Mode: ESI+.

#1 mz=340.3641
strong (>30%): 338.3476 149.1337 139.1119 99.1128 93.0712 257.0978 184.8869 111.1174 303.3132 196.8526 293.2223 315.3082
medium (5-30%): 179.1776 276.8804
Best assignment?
Small ions: 139.1119 C9H15O+, 111.1174 C8H15+. Observed at 6.4 min.

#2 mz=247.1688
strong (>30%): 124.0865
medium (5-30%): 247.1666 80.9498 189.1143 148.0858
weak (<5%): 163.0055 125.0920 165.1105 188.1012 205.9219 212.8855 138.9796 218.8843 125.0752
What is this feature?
Best ion formula, uncertain: C16H23O2+. This scan alone may not settle the call. Some main peaks are unassigned, so the spectrum may be mixed. Observed at 6.5 min.

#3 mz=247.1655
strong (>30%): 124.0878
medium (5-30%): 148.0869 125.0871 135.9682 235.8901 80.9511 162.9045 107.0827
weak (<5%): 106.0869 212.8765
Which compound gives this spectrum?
Best ion formula, uncertain: C12H19N6+. This scan alone may not settle the call. Observed at 6.7 min.

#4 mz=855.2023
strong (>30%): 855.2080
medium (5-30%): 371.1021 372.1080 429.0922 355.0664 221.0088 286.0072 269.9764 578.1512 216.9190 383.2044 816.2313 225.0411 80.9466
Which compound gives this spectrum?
Likely siloxane background ion. This scan alone may not settle the call. Confidence 0.93. Observed at 6.8 min.

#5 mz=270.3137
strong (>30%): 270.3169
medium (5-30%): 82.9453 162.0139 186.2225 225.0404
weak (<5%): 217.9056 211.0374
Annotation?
Best ion formula, uncertain: C18H40N+. This scan alone may not settle the call. Observed at 6.9 min.

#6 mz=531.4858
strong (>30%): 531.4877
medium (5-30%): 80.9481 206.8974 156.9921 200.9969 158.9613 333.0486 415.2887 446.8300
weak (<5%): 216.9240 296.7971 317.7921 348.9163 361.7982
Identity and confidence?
The ion is C32H64N2NaO2+. Another ion of the same compound would help confirm this. Observed at 7.1 min.

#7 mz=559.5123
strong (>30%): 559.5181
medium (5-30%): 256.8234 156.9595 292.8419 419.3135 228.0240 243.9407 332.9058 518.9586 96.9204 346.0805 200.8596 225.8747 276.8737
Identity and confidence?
Likely inorganic or metal-containing ion. Confidence 0.65. Observed at 7.1 min.

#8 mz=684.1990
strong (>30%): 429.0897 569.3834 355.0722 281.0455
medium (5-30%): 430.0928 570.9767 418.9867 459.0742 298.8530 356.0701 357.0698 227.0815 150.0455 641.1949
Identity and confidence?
Likely siloxane background ion. This scan alone may not settle the call. Confidence 0.93. Observed at 7.2 min.

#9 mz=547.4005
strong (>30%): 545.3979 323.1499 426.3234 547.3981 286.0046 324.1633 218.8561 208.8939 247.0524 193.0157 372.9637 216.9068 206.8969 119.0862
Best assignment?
The ion is C33H55O6+. This scan alone may not settle the call. Some main peaks are unassigned, so the spectrum may be mixed. Observed at 7.2 min.

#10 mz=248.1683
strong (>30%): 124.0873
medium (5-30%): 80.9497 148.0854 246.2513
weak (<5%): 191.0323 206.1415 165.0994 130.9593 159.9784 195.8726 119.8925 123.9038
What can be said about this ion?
Best ion formula, uncertain: C12H19N6+. What was isolated is the M+1 isotope of that ion. Confidence 0.53. Observed at 7.3 min.

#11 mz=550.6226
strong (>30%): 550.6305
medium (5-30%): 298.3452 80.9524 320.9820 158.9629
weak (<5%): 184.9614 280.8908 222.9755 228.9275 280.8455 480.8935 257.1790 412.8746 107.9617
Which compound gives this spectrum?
Likely inorganic or metal-containing ion. Confidence 0.65. Observed at 7.4 min.

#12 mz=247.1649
strong (>30%): 124.0874 [C6H10N3+]
medium (5-30%): 247.1662 [C12H19N6+ precursor] 125.0919 206.1376
weak (<5%): 148.0800 165.1174 80.9477 124.0615 182.9732 230.1404 189.1090
Annotation?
Best ion formula, uncertain: C12H19N6+. This scan alone may not settle the call. Confidence 0.83. Observed at 7.4 min.

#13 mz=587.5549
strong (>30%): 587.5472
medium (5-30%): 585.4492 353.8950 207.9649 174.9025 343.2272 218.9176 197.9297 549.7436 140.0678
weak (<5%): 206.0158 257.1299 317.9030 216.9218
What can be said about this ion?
Likely inorganic or metal-containing ion. Confidence 0.65. Observed at 7.4 min.

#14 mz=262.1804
strong (>30%): 262.1787 [C16H24NO2+ precursor]
medium (5-30%): 220.1684 [C14H22NO+] 149.0685 189.0918 138.1038 137.0594 [C8H9O2+]
Annotation?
Best ion formula, uncertain: C16H24NO2+. Confidence 0.84. Observed at 7.5 min.
Possible structures for C16H23NO2 [M+H]+ (probability): [3-(1-methyl-3-propylpyrrolidin-3-yl)phenyl] acetate, CCCC1(c2cccc(OC(C)=O)c2)CCN(C)C1 35% | something else 65%

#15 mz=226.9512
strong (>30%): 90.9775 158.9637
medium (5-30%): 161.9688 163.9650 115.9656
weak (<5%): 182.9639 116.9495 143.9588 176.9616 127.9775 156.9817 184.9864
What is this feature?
Likely inorganic or metal-containing ion. Confidence 0.80. Observed at 7.5 min.

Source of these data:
Organism or sample type: Homo sapiens
Acquired on: maXis
Dataset: DrugMetabolism
